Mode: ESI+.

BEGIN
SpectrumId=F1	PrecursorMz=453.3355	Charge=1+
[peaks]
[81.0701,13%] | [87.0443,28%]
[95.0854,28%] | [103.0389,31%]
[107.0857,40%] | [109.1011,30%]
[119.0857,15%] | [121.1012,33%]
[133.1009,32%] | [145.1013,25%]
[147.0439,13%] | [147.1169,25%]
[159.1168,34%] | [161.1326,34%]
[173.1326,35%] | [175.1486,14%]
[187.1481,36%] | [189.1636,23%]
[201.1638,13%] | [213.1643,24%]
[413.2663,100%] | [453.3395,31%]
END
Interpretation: Ion formula C30H45O3+; adduct and structure open. Estimated probability 0.99. tR 310 s.
Peaks: m/z 81.0701 C6H9+; m/z 87.0443 C4H7O2+; m/z 95.0854 C7H11+; m/z 103.0389 C4H7O3+; m/z 107.0857 C8H11+; m/z 109.1011 C8H13+; m/z 119.0857 C9H11+; m/z 121.1012 C9H13+; m/z 133.1009 C10H13+; m/z 145.1013 C11H13+; m/z 147.0439 C9H7O2+; m/z 147.1169 C11H15+; m/z 159.1168 C12H15+; m/z 161.1326 C12H17+; m/z 173.1326 C13H17+; m/z 175.1486 C13H19+; m/z 187.1481 C14H19+; m/z 189.1636 C14H21+; m/z 201.1638 C15H21+; m/z 213.1643 C16H21+; m/z 453.3395 C30H45O3+ (precursor)

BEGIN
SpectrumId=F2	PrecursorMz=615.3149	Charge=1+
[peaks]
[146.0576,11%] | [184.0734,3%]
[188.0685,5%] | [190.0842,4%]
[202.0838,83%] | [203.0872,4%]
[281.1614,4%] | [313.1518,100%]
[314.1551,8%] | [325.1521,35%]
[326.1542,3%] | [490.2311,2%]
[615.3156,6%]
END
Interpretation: Likely Urobilinogen, CCC1=C(C)C(Cc2[nH]c(Cc3[nH]c(CC4NC(=O)C(C)=C4CC)c(C)c3CCC(=O)O)c(CCC(=O)O)c2C)NC1=O (C33H44N4O6, [M+Na]+). Likely class: Tetrapyrroles and derivatives. Estimated probability 0.74. tR 305 s.
Peaks: m/z 146.0576 C7H9NNaO+; m/z 188.0685 C9H11NNaO2+; m/z 202.0838 C10H13NNaO2+; m/z 325.1521 C17H22N2NaO3+; m/z 615.3156 C33H44N4NaO6+ (precursor)
Structure candidates for C33H44N4O6 [M+Na]+, most likely first: 0.74 Urobilinogen, CCC1=C(C)C(Cc2[nH]c(Cc3[nH]c(CC4NC(=O)C(C)=C4CC)c(C)c3CCC(=O)O)c(CCC(=O)O)c2C)NC1=O; 0.08 CCC1=C(C)C(Cc2[nH]c(Cc3[nH]c(CC4NC(=O)C(CC)=C4C)c(C)c3CCC(=O)O)c(CCC(=O)O)c2C)NC1=O; 0.18 not listed

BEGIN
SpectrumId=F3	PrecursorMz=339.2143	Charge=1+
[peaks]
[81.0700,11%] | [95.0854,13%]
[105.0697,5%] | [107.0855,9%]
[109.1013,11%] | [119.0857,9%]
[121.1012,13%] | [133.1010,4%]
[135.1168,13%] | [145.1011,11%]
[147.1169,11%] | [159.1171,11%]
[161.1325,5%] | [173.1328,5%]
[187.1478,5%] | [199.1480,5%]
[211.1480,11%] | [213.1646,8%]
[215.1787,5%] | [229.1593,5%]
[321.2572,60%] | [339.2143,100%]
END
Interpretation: Fragments with one fitting formula: 173.1328 C13H17+, 161.1325 C12H17+, 159.1171 C12H15+, 147.1169 C11H15+, 145.1011 C11H13+, 135.1168 C10H15+, 133.1010 C10H13+, 121.1012 C9H13+, 119.0857 C9H11+, 109.1013 C8H13+, 107.0855 C8H11+, 105.0697 C8H9+, 95.0854 C7H11+, 81.0700 C6H9+. tR 312 s.

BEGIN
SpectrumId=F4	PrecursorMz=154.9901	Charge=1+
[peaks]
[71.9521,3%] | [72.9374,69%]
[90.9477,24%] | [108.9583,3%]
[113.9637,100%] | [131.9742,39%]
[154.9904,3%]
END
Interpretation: Likely inorganic or metal-containing ion. Estimated probability 0.80. tR 320 s.

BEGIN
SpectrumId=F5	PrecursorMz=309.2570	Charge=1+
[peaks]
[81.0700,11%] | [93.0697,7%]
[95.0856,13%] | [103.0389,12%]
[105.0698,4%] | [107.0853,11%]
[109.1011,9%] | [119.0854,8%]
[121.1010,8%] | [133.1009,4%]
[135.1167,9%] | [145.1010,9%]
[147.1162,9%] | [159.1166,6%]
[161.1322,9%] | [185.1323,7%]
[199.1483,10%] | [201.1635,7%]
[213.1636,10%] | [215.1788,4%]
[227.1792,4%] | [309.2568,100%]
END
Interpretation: Best ion formula, uncertain: C23H33+. This scan alone may not settle the call. Estimated probability 0.68. tR 309 s.
Peaks: m/z 81.0700 C6H9+; m/z 93.0697 C7H9+; m/z 95.0856 C7H11+; m/z 105.0698 C8H9+; m/z 107.0853 C8H11+; m/z 109.1011 C8H13+; m/z 119.0854 C9H11+; m/z 121.1010 C9H13+; m/z 133.1009 C10H13+; m/z 135.1167 C10H15+; m/z 145.1010 C11H13+; m/z 147.1162 C11H15+; m/z 159.1166 C12H15+; m/z 161.1322 C12H17+; m/z 185.1323 C14H17+; m/z 199.1483 C15H19+; m/z 201.1635 C15H21+; m/z 213.1636 C16H21+; m/z 215.1788 C16H23+; m/z 227.1792 C17H23+; m/z 309.2568 C23H33+ (precursor)

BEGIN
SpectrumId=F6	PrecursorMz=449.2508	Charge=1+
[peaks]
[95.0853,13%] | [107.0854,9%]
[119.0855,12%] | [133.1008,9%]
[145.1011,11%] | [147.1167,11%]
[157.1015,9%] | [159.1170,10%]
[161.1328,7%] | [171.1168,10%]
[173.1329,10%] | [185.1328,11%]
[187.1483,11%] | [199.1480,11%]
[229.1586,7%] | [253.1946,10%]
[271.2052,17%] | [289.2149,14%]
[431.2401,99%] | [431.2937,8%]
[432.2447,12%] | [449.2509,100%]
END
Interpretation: Losses from the precursor: H2O to 431.2401. Fragments with one fitting formula: 173.1329 C13H17+, 171.1168 C13H15+, 161.1328 C12H17+, 159.1170 C12H15+, 157.1015 C12H13+, 147.1167 C11H15+, 145.1011 C11H13+, 133.1008 C10H13+, 119.0855 C9H11+, 107.0854 C8H11+, 95.0853 C7H11+. tR 307 s.

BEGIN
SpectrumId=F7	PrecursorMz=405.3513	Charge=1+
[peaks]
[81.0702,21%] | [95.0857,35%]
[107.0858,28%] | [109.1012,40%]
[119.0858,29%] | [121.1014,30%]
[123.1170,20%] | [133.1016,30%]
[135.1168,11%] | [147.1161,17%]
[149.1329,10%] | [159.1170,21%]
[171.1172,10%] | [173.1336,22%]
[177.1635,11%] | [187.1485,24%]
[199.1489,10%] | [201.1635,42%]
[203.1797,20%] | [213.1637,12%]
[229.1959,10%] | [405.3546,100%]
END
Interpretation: Tentative formulas, best first: C30H45+ 0.74. If C30H45+: fragment formulas: 229.1959 C17H25+, 213.1637 C16H21+, 203.1797 C15H23+, 201.1635 C15H21+, 199.1489 C15H19+, 187.1485 C14H19+, 177.1635 C13H21+, 171.1172 C13H15+, 159.1170 C12H15+, 149.1329 C11H17+, 147.1161 C11H15+, 135.1168 C10H15+, 133.1016 C10H13+, 123.1170 C9H15+, 121.1014 C9H13+, 119.0858 C9H11+, 109.1012 C8H13+, 107.0858 C8H11+, 95.0857 C7H11+, 81.0702 C6H9+. tR 319 s.

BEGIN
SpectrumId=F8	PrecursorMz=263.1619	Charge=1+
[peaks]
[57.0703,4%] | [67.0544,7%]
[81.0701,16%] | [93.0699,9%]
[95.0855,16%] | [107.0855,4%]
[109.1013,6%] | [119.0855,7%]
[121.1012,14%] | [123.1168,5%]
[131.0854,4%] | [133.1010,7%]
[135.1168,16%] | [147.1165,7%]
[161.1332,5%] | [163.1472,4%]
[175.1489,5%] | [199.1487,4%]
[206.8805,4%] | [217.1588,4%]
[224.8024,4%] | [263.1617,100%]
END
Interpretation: Fragments with one fitting formula: 147.1165 C11H15+, 135.1168 C10H15+, 123.1168 C9H15+, 121.1012 C9H13+, 109.1013 C8H13+, 107.0855 C8H11+, 95.0855 C7H11+, 93.0699 C7H9+, 81.0701 C6H9+, 67.0544 C5H7+, 57.0703 C4H9+. tR 307 s.

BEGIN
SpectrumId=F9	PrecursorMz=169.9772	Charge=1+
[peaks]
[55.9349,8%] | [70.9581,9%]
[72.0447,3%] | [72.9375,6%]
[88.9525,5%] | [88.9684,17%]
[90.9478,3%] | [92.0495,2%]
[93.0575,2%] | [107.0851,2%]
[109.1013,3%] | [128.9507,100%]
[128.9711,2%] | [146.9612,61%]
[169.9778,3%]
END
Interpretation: Likely inorganic or metal-containing ion. Estimated probability 0.80. tR 319 s.

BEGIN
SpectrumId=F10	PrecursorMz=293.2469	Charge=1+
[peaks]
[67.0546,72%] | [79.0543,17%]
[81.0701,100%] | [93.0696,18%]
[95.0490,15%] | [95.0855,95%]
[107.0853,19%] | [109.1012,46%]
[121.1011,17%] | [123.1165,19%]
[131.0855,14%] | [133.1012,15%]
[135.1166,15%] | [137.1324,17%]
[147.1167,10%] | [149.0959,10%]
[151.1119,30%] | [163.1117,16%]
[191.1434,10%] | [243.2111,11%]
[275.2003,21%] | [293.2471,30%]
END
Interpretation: A weak lead: FA 18:3 methyl ester, C19H32O2, [M+H]+. Estimated probability 0.83. tR 318 s.
Peaks: m/z 67.0546 C5H7+; m/z 79.0543 C6H7+; m/z 81.0701 C6H9+; m/z 93.0696 C7H9+; m/z 95.0490 C6H7O+; m/z 95.0855 C7H11+; m/z 107.0853 C8H11+; m/z 109.1012 C8H13+; m/z 121.1011 C9H13+; m/z 123.1165 C9H15+; m/z 131.0855 C10H11+; m/z 133.1012 C10H13+; m/z 135.1166 C10H15+; m/z 137.1324 C10H17+; m/z 147.1167 C11H15+; m/z 149.0959 C10H13O+; m/z 151.1119 C10H15O+; m/z 163.1117 C11H15O+; m/z 191.1434 C13H19O+; m/z 243.2111 C18H27+; m/z 293.2471 C19H33O2+ (precursor)

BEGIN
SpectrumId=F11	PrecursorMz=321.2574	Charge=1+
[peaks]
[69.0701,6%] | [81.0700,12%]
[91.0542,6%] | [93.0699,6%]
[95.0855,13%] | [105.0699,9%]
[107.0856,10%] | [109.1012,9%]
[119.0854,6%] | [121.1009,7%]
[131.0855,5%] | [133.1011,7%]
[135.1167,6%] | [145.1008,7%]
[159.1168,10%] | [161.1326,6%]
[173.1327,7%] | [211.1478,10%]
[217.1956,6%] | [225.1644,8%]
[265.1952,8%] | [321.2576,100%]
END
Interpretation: Best ion formula, uncertain: C24H33+. This scan alone may not settle the call. Estimated probability 0.85. tR 314 s.
Peaks: m/z 69.0701 C5H9+; m/z 81.0700 C6H9+; m/z 91.0542 C7H7+; m/z 93.0699 C7H9+; m/z 95.0855 C7H11+; m/z 105.0699 C8H9+; m/z 107.0856 C8H11+; m/z 109.1012 C8H13+; m/z 119.0854 C9H11+; m/z 121.1009 C9H13+; m/z 131.0855 C10H11+; m/z 133.1011 C10H13+; m/z 135.1167 C10H15+; m/z 145.1008 C11H13+; m/z 159.1168 C12H15+; m/z 161.1326 C12H17+; m/z 173.1327 C13H17+; m/z 211.1478 C16H19+; m/z 217.1956 C16H25+; m/z 225.1644 C17H21+; m/z 265.1952 C20H25+; m/z 321.2576 C24H33+ (precursor)
Structure candidates for C24H36O2 [M+H-2H2O]+, most likely first: 0.26 CC12CCC(O)CC1=CC(O)C1C2CCC2(C)C(C3=CCCC3)CCC12; 0.05 CC#CC(C)(O)C1CCC2C3CC=C4CC(O)CCC4(C)C3CCC21C; 0.05 CC12CCC(C3=CCCC3)CC1=CC(O)C1C2CCC2(C)C(O)CCC12; 0.03 C=CCC1(O)CC2C3CC=C4CC(O)CCC4(C)C3CCC2(C)C1=CC; 0.61 not listed

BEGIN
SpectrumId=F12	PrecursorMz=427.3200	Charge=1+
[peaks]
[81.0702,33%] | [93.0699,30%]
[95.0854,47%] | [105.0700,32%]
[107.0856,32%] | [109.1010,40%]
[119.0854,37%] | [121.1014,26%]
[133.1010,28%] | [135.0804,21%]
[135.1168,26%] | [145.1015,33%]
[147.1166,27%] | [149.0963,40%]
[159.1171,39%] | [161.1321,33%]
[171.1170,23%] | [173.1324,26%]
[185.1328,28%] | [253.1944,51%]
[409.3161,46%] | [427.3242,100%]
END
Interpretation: Fragments with one fitting formula: 173.1324 C13H17+, 171.1170 C13H15+, 161.1321 C12H17+, 159.1171 C12H15+, 149.0963 C10H13O+, 147.1166 C11H15+, 145.1015 C11H13+, 135.1168 C10H15+, 135.0804 C9H11O+, 133.1010 C10H13+, 121.1014 C9H13+, 119.0854 C9H11+, 109.1010 C8H13+, 107.0856 C8H11+, 105.0700 C8H9+, 95.0854 C7H11+, 93.0699 C7H9+, 81.0702 C6H9+. tR 311 s.

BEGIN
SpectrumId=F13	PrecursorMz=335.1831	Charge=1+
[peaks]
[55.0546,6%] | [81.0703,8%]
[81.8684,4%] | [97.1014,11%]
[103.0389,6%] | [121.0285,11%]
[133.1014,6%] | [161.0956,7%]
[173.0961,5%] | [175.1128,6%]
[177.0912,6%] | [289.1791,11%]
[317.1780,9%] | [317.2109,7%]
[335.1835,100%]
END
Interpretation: C17H28NaO5+; most likely C17H28O5 as [M+Na]+. No structure assigned. This scan alone may not settle the call. Estimated probability 0.72. tR 303 s.
Peaks: m/z 55.0546 C4H7+; m/z 81.0703 C6H9+; m/z 97.1014 C7H13+; m/z 103.0389 C4H7O3+; m/z 121.0285 C7H5O2+; m/z 133.1014 C10H13+; m/z 161.0956 C11H13O+; m/z 173.0961 C12H13O+; m/z 177.0912 C11H13O2+; m/z 335.1835 C17H28NaO5+ (precursor)

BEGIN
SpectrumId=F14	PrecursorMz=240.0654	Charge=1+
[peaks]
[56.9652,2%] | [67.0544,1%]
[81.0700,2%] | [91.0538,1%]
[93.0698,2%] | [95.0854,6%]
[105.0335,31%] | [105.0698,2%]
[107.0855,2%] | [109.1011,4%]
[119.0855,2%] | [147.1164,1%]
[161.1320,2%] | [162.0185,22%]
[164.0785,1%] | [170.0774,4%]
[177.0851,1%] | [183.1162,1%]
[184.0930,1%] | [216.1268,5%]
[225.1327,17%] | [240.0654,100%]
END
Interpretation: C14H10NO3+; most likely C14H9NO3 as [M+H]+. No structure assigned. This scan alone may not settle the call. Estimated probability 0.77. tR 314 s.
Peaks: m/z 105.0335 C7H5O+; m/z 240.0654 C14H10NO3+ (precursor)
Structure candidates, most likely first: 0.12 6-Benzoyl-2(3H)-benzoxazolone, O=C(c1ccccc1)c1ccc2nc(O)oc2c1 as [M+H]+; 0.08 Benzoylpas, O=C(Nc1ccc(C(=O)O)c(O)c1)c1ccccc1 as [M+H-H2O]+; 0.80 not listed

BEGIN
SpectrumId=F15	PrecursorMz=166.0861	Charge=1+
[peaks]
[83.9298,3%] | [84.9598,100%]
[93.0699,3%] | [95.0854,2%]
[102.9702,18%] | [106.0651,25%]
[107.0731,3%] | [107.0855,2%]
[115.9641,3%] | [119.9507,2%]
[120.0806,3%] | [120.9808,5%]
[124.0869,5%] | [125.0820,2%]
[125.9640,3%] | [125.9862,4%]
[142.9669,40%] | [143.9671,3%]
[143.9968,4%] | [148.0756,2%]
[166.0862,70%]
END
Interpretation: Ion formula C9H12NO2+; adduct and structure open. Much of the strong signal is not assigned to this ion. tR 309 s.

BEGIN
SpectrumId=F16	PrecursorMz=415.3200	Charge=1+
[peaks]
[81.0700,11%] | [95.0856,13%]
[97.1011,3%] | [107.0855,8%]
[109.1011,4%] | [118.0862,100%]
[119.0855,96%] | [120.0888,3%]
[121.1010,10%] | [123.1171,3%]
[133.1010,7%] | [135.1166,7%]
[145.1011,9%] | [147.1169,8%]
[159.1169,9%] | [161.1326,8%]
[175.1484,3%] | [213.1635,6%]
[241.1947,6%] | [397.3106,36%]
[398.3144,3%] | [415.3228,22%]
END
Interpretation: Ion formula C27H43O3+; adduct and structure open. Estimated probability 1.00. tR 312 s.
Peaks: m/z 81.0700 C6H9+; m/z 95.0856 C7H11+; m/z 107.0855 C8H11+; m/z 119.0855 C9H11+; m/z 121.1010 C9H13+; m/z 133.1010 C10H13+; m/z 135.1166 C10H15+; m/z 145.1011 C11H13+; m/z 147.1169 C11H15+; m/z 159.1169 C12H15+; m/z 161.1326 C12H17+; m/z 213.1635 C16H21+; m/z 241.1947 C18H25+; m/z 397.3106 C27H41O2+; m/z 415.3228 C27H43O3+ (precursor)

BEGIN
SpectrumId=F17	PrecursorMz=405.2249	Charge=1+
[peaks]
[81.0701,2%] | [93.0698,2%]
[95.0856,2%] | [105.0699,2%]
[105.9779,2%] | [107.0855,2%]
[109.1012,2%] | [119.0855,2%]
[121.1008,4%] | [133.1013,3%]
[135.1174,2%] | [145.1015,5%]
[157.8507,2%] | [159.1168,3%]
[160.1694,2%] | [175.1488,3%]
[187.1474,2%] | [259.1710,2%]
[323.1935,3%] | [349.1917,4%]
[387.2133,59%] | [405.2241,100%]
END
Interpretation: C21H34NaO6+; most likely C21H34O6 as [M+Na]+. No structure assigned. Estimated probability 0.89. tR 304 s.
Peaks: m/z 81.0701 C6H9+; m/z 119.0855 C9H11+; m/z 121.1008 C9H13+; m/z 133.1013 C10H13+; m/z 145.1015 C11H13+; m/z 159.1168 C12H15+; m/z 175.1488 C13H19+; m/z 387.2133 C21H32NaO5+; m/z 405.2241 C21H34NaO6+ (precursor)
Structure candidates for C21H34O6 [M+Na]+, most likely first: 0.07 CC12CCC(O)CC1(O)CCC1C2C(O)CC2(C)C1CCC2(O)C(=O)CO; 0.05 CC12CCC(O)CC1CCC1C2C(O)CC2(C)C1CCC2(O)C(O)C(=O)O; 0.88 not listed

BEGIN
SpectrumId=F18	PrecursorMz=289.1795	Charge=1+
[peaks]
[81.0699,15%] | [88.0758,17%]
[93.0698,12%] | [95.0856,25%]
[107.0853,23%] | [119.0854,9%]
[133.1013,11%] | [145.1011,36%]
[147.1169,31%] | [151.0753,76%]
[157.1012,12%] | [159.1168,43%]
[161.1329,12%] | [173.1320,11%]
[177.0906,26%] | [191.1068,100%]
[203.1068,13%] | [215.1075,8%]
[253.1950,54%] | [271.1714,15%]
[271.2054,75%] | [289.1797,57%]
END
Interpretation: C18H25O3+; most likely C18H24O3 as [M+H]+. No structure assigned. Estimated probability 0.79. tR 316 s.
Peaks: m/z 81.0699 C6H9+; m/z 93.0698 C7H9+; m/z 95.0856 C7H11+; m/z 107.0853 C8H11+; m/z 119.0854 C9H11+; m/z 133.1013 C10H13+; m/z 145.1011 C11H13+; m/z 147.1169 C11H15+; m/z 151.0753 C9H11O2+; m/z 157.1012 C12H13+; m/z 159.1168 C12H15+; m/z 161.1329 C12H17+; m/z 173.1320 C13H17+; m/z 177.0906 C11H13O2+; m/z 191.1068 C12H15O2+; m/z 203.1068 C13H15O2+; m/z 215.1075 C14H15O2+; m/z 289.1797 C18H25O3+ (precursor)

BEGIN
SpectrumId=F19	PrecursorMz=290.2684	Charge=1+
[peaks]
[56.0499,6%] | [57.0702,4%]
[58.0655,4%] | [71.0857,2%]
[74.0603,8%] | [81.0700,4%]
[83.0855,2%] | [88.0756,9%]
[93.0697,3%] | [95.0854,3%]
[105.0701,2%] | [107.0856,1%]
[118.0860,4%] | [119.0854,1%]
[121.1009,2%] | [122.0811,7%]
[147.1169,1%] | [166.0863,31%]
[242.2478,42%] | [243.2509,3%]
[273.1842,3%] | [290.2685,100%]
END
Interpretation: C16H36NO3+; most likely C16H35NO3 as [M+H]+. No structure assigned. Likely class: Organonitrogen compounds. Estimated probability 0.84. tR 307 s.
Peaks: m/z 56.0499 C3H6N+; m/z 57.0702 C4H9+; m/z 58.0655 C3H8N+; m/z 74.0603 C3H8NO+; m/z 81.0700 C6H9+; m/z 88.0756 C4H10NO+; m/z 93.0697 C7H9+; m/z 95.0854 C7H11+; m/z 118.0860 C5H12NO2+; m/z 122.0811 C4H12NO3+; m/z 242.2478 C15H32NO+; m/z 290.2685 C16H36NO3+ (precursor)
Structure candidates for C16H35NO3 [M+H]+, most likely first: 0.49 N,N-bis(2-hydroxyethyl)dodecan-1-amine oxide, CCCCCCCCCCCC[N+]([O-])(CCO)CCO; 0.51 not listed

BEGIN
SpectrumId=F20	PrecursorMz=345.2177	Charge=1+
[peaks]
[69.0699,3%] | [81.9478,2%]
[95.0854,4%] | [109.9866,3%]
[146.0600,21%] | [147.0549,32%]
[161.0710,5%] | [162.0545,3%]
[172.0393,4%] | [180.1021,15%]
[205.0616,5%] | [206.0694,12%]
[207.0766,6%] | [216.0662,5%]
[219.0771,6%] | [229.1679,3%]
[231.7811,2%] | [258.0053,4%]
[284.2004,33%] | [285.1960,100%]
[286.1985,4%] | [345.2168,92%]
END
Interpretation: C20H29N2O3+; most likely C20H28N2O3 as [M+H]+. No structure assigned. Estimated probability 0.84. tR 306 s.
Peaks: m/z 146.0600 C9H8NO+; m/z 147.0549 C8H7N2O+; m/z 161.0710 C9H9N2O+; m/z 180.1021 C10H14NO2+; m/z 205.0616 C10H9N2O3+; m/z 206.0694 C10H10N2O3+•; m/z 207.0766 C10H11N2O3+; m/z 216.0662 C12H10NO3+; m/z 219.0771 C11H11N2O3+; m/z 284.2004 C19H26NO+; m/z 285.1960 C18H25N2O+; m/z 345.2168 C20H29N2O3+ (precursor)

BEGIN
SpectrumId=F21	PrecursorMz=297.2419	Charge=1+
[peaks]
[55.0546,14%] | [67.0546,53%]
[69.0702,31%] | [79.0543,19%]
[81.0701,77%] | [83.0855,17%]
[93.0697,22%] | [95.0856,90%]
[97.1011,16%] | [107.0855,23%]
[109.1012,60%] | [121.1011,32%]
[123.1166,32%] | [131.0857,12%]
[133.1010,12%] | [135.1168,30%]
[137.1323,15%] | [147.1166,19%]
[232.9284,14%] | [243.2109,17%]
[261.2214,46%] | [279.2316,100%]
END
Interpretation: A weak lead: FA 18:1;O2, C18H34O4, [M+H-H2O]+. Estimated probability 0.55. tR 303 s.
Peaks: m/z 55.0546 C4H7+; m/z 67.0546 C5H7+; m/z 69.0702 C5H9+; m/z 79.0543 C6H7+; m/z 81.0701 C6H9+; m/z 83.0855 C6H11+; m/z 93.0697 C7H9+; m/z 95.0856 C7H11+; m/z 97.1011 C7H13+; m/z 107.0855 C8H11+; m/z 109.1012 C8H13+; m/z 121.1011 C9H13+; m/z 123.1166 C9H15+; m/z 131.0857 C10H11+; m/z 133.1010 C10H13+; m/z 135.1168 C10H15+; m/z 137.1323 C10H17+; m/z 147.1166 C11H15+; m/z 243.2109 C18H27+; m/z 261.2214 C18H29O+; m/z 279.2316 C18H31O2+

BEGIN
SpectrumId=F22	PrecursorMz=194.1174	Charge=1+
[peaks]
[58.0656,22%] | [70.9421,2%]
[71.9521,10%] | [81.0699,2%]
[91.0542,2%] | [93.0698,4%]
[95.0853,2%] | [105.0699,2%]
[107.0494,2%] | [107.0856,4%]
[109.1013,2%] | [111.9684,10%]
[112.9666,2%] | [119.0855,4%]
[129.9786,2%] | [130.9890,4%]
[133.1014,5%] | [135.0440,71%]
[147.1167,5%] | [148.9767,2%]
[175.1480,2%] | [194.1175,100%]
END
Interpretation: C11H16NO2+; most likely C11H16NO2 as [M]+. No structure assigned. Estimated probability 0.78. tR 305 s.
Peaks: m/z 58.0656 C3H8N+; m/z 93.0698 C7H9+; m/z 107.0856 C8H11+; m/z 119.0855 C9H11+; m/z 133.1014 C10H13+; m/z 135.0440 C8H7O2+; m/z 194.1175 C11H16NO2+ (precursor)
Structure candidates for C11H16NO2 [M]+, most likely first: 0.48 (4-carboxyphenyl)methyl-trimethylazanium, C[N+](C)(C)Cc1ccc(C(=O)O)cc1; 0.03 (3-carboxyphenyl)methyl-trimethylazanium, C[N+](C)(C)Cc1cccc(C(=O)O)c1; 0.49 not listed

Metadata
Organism: Mus musculus
Acquired on: Q Exactive
Method: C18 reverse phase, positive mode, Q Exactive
Extract: methanol-water (1:1)
Strain: C57BL/6N
Latitude and longitude as deposited: 42.06 N, 87.67 W
Material: stool
Time: surgery
Sleep: ad libitum
Treatment: MV
Data set: ONR Primary - Stool
Repository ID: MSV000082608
